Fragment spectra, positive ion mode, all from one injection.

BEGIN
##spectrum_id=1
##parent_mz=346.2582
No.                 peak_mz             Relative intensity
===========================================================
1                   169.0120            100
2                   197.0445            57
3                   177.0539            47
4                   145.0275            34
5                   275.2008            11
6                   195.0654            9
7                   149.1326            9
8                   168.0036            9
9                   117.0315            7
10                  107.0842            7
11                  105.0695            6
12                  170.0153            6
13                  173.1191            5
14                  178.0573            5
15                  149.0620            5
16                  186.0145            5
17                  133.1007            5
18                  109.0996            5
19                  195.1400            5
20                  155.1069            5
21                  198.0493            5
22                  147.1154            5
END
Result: Low-mass fragments fit 149.1326 C11H17+, 133.1007 C10H13+, 105.0695 C8H9+. Observed at 299 s.

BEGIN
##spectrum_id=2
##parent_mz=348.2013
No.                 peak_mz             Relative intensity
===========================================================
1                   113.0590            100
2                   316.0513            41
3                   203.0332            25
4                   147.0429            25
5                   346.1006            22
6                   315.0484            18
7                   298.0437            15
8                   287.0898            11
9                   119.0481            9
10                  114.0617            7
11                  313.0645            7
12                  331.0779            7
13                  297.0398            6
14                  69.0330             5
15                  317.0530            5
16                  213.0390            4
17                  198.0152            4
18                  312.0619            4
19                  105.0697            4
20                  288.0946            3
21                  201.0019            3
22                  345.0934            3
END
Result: Best ion formula, uncertain: C16H30NO7+. Some main peaks are unassigned, so the spectrum may be mixed. Observed at 339 s.

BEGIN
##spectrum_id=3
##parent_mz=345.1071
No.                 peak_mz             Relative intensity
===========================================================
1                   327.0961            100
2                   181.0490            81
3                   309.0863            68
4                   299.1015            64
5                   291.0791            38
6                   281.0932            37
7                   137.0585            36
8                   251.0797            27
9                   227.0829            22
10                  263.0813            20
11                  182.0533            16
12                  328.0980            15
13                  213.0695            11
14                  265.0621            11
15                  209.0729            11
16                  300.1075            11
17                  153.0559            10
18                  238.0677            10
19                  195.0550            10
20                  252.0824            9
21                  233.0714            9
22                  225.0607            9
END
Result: C17H17N2O6+; most likely C17H16N2O6 as [M+H]+. No structure assigned. A better scan would help confirm this. Confidence 0.89. Observed at 251 s.
Peak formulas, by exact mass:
- m/z 327.0961 C17H15N2O5+
- m/z 309.0863 C17H13N2O4+
- m/z 299.1015 C16H15N2O4+
- m/z 263.0813 C16H11N2O2+
- m/z 251.0797 C15H11N2O2+
- m/z 238.0677 C11H12NO5+
- m/z 233.0714 C15H9N2O+
- m/z 195.0550 C12H7N2O+
- m/z 181.0490 C9H9O4+
- m/z 153.0559 C11H7N+•
- m/z 137.0585 C8H9O2+

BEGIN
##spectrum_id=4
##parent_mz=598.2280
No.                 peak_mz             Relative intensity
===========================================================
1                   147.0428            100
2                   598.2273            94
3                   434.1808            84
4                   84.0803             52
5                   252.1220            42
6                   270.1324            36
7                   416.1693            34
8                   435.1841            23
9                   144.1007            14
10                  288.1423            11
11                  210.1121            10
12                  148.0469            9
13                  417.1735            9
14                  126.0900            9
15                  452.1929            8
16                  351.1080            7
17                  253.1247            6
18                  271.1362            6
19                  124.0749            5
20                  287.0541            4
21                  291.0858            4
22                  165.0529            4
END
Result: C31H36NO11+; most likely C31H35NO11 as [M+H]+. No structure assigned. Confidence 0.80. Observed at 266 s.
Peak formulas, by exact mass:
- m/z 598.2273 C31H36NO11+ precursor
- m/z 434.1808 C22H28NO8+
- m/z 416.1693 C22H26NO7+
- m/z 288.1423 C13H22NO6+
- m/z 287.0541 C15H11O6+
- m/z 270.1324 C13H20NO5+
- m/z 252.1220 C13H18NO4+
- m/z 210.1121 C11H16NO3+
- m/z 147.0428 C9H7O2+
- m/z 144.1007 C7H14NO2+
- m/z 126.0900 C7H12NO+
- m/z 124.0749 C7H10NO+
- m/z 84.0803 C5H10N+

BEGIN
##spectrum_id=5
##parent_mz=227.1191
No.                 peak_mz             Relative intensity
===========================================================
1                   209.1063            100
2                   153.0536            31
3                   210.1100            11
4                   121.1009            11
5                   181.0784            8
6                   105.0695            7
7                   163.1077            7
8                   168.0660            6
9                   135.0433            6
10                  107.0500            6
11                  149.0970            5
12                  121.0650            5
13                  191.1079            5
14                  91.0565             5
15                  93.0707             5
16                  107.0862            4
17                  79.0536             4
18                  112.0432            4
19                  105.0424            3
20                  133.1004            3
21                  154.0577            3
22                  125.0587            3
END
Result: Composition C14H15N2O+; not identified further. A better scan would help confirm this. Confidence 0.95. Observed at 229 s.
Peak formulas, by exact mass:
- m/z 209.1063 C14H13N2+
- m/z 121.0650 C8H9O+
- m/z 105.0695 C8H9+

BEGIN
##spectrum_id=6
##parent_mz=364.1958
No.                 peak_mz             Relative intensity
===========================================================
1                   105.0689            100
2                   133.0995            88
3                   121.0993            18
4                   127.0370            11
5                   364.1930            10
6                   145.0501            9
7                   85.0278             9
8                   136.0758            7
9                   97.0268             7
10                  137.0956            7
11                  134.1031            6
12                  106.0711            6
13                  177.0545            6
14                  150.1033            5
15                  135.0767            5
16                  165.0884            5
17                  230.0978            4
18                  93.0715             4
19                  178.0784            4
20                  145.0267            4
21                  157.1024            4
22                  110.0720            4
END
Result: C16H30NO8+; most likely C16H26O8 as [M+NH4]+. No structure assigned. A better scan would help confirm this. Confidence 0.77. Observed at 201 s.
Peak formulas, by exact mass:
- m/z 364.1930 C16H30NO8+ precursor
- m/z 177.0545 C10H9O3+
- m/z 137.0956 C9H13O+
- m/z 133.0995 C10H13+
- m/z 127.0370 C6H7O3+
- m/z 121.0993 C9H13+
- m/z 105.0689 C8H9+
- m/z 97.0268 C5H5O2+
- m/z 85.0278 C4H5O2+

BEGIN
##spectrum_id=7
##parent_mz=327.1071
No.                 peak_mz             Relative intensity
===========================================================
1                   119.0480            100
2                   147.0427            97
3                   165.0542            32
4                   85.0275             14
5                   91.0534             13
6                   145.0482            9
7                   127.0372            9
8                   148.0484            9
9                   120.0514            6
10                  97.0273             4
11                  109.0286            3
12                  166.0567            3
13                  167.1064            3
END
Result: Likely Coumaroyl Hexoside, O=C(C=Cc1ccc(O)cc1)OC1OC(CO)C(O)C(O)C1O or a close isomer (C15H18O8, [M+H]+). Likely class: Cinnamic acids and derivatives. Confidence 0.76. Observed at 201 s.
Structure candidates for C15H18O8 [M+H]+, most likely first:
- 16% Coumaroyl Hexoside, O=C(C=Cc1ccc(O)cc1)OC1OC(CO)C(O)C(O)C1O
- 7% O=C(O)C=Cc1ccc(OC2OC(CO)C(O)C(O)C2O)cc1
- 4% O=C(C=Cc1ccccc1O)OC1OC(CO)C(O)C(O)C1O
- 3% O=C(C=Cc1ccc(O)cc1)OCC1OC(O)C(O)C(O)C1O
- 3% O=c1ccc2c(o1)CC(OC1OC(CO)C(O)C(O)C1O)C=C2
- 67% none of these
Peak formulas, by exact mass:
- m/z 165.0542 C9H9O3+
- m/z 147.0427 C9H7O2+
- m/z 145.0482 C6H9O4+
- m/z 127.0372 C6H7O3+
- m/z 119.0480 C8H7O+
- m/z 97.0273 C5H5O2+
- m/z 91.0534 C7H7+
- m/z 85.0275 C4H5O2+

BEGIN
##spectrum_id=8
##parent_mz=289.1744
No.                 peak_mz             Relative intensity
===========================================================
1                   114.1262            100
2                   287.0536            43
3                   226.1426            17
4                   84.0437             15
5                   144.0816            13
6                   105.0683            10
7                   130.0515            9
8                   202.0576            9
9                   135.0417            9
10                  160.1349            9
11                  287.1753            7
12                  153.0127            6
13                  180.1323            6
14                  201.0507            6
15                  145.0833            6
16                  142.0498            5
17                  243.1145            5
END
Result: Best ion formula, uncertain: C13H25N2O5+. Confidence 0.76. Observed at 232 s.
Peak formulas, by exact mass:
- m/z 226.1426 C12H20NO3+
- m/z 142.0498 C6H8NO3+
- m/z 114.1262 C7H16N+
- m/z 105.0683 C8H9+
- m/z 84.0437 C4H6NO+

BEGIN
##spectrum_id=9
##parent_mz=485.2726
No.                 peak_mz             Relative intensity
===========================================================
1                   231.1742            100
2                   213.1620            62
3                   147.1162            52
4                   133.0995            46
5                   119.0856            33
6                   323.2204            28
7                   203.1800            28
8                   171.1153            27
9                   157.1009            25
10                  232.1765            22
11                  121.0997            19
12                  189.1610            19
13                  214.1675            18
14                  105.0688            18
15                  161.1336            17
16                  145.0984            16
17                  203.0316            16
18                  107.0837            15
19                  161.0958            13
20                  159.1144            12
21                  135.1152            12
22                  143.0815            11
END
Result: Best ion formula, uncertain: C25H41O9+. Confidence 0.81. Observed at 322 s.
Peak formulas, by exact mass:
- m/z 323.2204 C19H31O4+
- m/z 231.1742 C16H23O+
- m/z 213.1620 C16H21+
- m/z 203.0316 C11H7O4+
- m/z 171.1153 C13H15+
- m/z 161.0958 C11H13O+
- m/z 157.1009 C12H13+
- m/z 147.1162 C11H15+
- m/z 135.1152 C10H15+
- m/z 133.0995 C10H13+
- m/z 121.0997 C9H13+
- m/z 119.0856 C9H11+
- m/z 107.0837 C8H11+
- m/z 105.0688 C8H9+

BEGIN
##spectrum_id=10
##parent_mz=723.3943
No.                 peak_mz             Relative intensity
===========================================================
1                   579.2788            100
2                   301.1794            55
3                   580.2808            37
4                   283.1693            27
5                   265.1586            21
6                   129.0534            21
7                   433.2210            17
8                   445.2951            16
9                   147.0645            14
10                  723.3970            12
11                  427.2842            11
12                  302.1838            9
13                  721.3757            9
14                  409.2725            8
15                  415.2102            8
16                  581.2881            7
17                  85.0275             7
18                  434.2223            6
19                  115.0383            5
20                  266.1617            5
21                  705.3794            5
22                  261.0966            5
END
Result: Best ion formula, uncertain: C38H59O13+. Likely class: Steroids and steroid derivatives. Confidence 0.80. Observed at 331 s.
Peak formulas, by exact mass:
- m/z 723.3970 C38H59O13+ precursor
- m/z 705.3794 C38H57O12+
- m/z 581.2881 C30H45O11+
- m/z 579.2788 C30H43O11+
- m/z 445.2951 C27H41O5+
- m/z 433.2210 C24H33O7+
- m/z 415.2102 C24H31O6+
- m/z 409.2725 C27H37O3+
- m/z 301.1794 C19H25O3+
- m/z 283.1693 C19H23O2+
- m/z 265.1586 C19H21O+
- m/z 261.0966 C11H17O7+
- m/z 147.0645 C6H11O4+
- m/z 129.0534 C6H9O3+
- m/z 115.0383 C5H7O3+
- m/z 85.0275 C4H5O2+

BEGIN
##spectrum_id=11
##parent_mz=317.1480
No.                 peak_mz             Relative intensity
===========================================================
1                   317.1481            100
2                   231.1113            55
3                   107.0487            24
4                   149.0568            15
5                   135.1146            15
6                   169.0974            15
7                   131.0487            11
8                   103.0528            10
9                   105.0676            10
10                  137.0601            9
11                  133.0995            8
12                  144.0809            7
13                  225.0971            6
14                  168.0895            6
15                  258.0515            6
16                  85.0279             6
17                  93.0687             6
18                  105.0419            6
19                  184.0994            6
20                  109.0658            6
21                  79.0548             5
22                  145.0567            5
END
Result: Low-mass fragments fit 144.0809 C10H10N+, 137.0601 C8H9O2+, 85.0279 C4H5O2+, 79.0548 C6H7+. Observed at 198 s.

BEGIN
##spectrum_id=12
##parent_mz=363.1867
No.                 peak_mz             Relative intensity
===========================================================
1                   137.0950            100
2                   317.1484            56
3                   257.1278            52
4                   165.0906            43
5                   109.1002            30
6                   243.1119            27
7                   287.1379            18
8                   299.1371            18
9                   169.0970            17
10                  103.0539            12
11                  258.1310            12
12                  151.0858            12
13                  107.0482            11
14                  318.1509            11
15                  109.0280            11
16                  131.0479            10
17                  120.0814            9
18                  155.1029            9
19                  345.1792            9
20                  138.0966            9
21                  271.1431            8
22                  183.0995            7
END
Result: Low-mass fragments fit 109.1002 C8H13+, 103.0539 C8H7+. Observed at 208 s.

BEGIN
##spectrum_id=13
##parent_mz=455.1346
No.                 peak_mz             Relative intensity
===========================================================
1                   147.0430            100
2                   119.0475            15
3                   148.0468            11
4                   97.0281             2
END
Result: Best ion formula, uncertain: C24H23O9+. Confidence 0.79. Observed at 326 s.
Peak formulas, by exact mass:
- m/z 147.0430 C9H7O2+
- m/z 119.0475 C8H7O+

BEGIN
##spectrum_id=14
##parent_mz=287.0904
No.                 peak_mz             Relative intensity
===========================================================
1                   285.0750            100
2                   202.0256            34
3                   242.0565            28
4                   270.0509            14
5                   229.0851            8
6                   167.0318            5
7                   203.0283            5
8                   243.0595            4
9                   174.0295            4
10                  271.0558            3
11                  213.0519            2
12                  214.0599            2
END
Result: Composition C16H15O5+; not identified further. A better scan would help confirm this. Observed at 347 s.

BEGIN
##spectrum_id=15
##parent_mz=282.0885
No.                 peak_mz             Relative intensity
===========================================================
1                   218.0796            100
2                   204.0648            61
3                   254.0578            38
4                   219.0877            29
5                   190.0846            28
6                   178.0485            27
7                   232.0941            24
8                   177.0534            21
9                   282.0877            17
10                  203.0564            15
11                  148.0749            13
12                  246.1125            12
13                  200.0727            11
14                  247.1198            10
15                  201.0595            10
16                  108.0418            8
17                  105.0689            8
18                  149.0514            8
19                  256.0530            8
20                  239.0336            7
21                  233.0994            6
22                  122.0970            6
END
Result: Low-mass fragments fit 105.0689 C8H9+. Ranked ion formulas (unconfirmed): C14H17ClNO3+, score 0.37. Observed at 329 s.

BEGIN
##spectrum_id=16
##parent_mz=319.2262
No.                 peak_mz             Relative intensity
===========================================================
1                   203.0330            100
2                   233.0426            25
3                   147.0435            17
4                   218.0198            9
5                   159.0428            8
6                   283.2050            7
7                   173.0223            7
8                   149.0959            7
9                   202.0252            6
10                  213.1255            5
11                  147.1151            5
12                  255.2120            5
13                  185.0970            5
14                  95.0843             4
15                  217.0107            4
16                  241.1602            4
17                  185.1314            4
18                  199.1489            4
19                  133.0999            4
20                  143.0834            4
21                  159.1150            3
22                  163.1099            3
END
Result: Composition C20H31O3+; not identified further. A better scan would help confirm this. Some main peaks are unassigned, so the spectrum may be mixed. Observed at 339 s.

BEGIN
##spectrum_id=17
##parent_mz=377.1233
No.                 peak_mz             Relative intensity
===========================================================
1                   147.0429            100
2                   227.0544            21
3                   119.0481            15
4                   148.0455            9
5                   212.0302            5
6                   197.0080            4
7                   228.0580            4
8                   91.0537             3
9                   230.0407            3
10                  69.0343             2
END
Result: Best ion formula, uncertain: C19H21O8+. Confidence 0.59. Observed at 333 s.
Peak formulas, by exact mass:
- m/z 227.0544 C10H11O6+
- m/z 197.0080 C8H5O6+
- m/z 147.0429 C9H7O2+
- m/z 119.0481 C8H7O+

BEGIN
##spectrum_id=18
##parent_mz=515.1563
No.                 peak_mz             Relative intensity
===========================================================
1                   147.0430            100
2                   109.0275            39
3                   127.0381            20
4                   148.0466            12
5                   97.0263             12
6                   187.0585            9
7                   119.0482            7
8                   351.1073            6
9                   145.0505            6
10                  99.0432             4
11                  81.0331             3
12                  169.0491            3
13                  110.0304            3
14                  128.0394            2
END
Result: C26H27O11+; most likely C26H26O11 as [M+H]+. No structure assigned. Likely class: Cinnamic acids and derivatives. Confidence 0.85. Observed at 317 s.
Peak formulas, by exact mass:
- m/z 351.1073 C17H19O8+
- m/z 187.0585 C8H11O5+
- m/z 147.0430 C9H7O2+
- m/z 127.0381 C6H7O3+
- m/z 119.0482 C8H7O+
- m/z 109.0275 C6H5O2+

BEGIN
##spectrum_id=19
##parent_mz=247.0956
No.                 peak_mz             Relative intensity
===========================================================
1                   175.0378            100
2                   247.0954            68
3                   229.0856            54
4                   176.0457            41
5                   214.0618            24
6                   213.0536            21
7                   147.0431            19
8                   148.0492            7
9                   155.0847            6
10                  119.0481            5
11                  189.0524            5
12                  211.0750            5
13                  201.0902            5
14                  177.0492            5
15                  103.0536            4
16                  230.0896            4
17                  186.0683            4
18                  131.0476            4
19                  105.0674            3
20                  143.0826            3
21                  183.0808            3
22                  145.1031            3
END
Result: [M+H]+ of C14H14O4; a weak lead is columbianetin, CC(C)(O)C1Cc2c(ccc3ccc(=O)oc23)O1 or something close to it. Likely class: Coumarins and derivatives. Confidence 0.63. Observed at 262 s.
Structure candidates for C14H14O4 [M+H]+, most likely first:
- 32% columbianetin, CC(C)(O)C1Cc2c(ccc3ccc(=O)oc23)O1
- 8% CC1(C)Oc2ccc3ccc(=O)oc3c2CC1O
- 7% Marmesin, CC(C)(O)C1Cc2cc3ccc(=O)oc3cc2O1
- 53% none of these
Peak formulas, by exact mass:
- m/z 247.0954 C14H15O4+ precursor
- m/z 229.0856 C14H13O3+
- m/z 214.0618 C13H10O3+•
- m/z 213.0536 C13H9O3+
- m/z 211.0750 C14H11O2+
- m/z 201.0902 C13H13O2+
- m/z 189.0524 C11H9O3+
- m/z 176.0457 C10H8O3+•
- m/z 175.0378 C10H7O3+
- m/z 155.0847 C12H11+
- m/z 147.0431 C9H7O2+
- m/z 119.0481 C8H7O+
- m/z 103.0536 C8H7+

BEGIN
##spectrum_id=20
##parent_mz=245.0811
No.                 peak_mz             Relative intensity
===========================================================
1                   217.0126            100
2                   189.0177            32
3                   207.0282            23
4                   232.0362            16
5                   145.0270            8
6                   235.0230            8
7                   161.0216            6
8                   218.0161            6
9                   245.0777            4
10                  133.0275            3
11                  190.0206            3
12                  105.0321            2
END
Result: C14H13O4+; most likely C14H12O4 as [M+H]+. No structure assigned. Some main peaks are unassigned, so the spectrum may be mixed. Observed at 311 s.

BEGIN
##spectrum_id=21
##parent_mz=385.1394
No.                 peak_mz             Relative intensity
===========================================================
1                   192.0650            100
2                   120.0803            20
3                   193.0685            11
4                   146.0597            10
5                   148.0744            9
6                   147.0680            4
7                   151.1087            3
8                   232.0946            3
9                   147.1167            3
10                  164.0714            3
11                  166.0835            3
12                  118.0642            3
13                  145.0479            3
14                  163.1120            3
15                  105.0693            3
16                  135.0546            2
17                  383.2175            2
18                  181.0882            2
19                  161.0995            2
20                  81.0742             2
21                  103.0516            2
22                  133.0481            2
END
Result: Best ion formula, uncertain: C20H21N2O6+. Likely class: Carboxylic acids and derivatives. Confidence 0.60. Observed at 241 s.
Peak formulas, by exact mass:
- m/z 192.0650 C10H10NO3+
- m/z 148.0744 C9H10NO+
- m/z 146.0597 C9H8NO+
- m/z 120.0803 C8H10N+

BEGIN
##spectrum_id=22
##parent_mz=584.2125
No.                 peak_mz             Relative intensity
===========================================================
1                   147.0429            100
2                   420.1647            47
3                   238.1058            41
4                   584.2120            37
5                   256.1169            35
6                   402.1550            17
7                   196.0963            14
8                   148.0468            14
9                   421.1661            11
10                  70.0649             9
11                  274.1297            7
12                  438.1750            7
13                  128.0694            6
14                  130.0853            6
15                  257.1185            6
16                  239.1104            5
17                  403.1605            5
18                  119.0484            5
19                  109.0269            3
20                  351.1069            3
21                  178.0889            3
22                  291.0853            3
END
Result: C30H34NO11+; most likely C30H33NO11 as [M+H]+. No structure assigned. Confidence 0.76. Observed at 257 s.
Peak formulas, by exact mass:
- m/z 584.2120 C30H34NO11+ precursor
- m/z 438.1750 C21H28NO9+
- m/z 420.1647 C21H26NO8+
- m/z 402.1550 C21H24NO7+
- m/z 256.1169 C12H18NO5+
- m/z 238.1058 C12H16NO4+
- m/z 196.0963 C10H14NO3+
- m/z 147.0429 C9H7O2+
- m/z 130.0853 C6H12NO2+
- m/z 128.0694 C6H10NO2+
- m/z 119.0484 C8H7O+
- m/z 70.0649 C4H8N+

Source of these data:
Source given for the study: food metagenome
Mass spectrometer: maXis
Preparation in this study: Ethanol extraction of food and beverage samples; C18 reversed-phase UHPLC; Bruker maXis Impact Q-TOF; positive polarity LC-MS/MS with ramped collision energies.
Material: food and beverage
Extract: ethanol
Method: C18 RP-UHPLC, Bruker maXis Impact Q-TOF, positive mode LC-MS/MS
Title: Global Foodomics dataset 3500
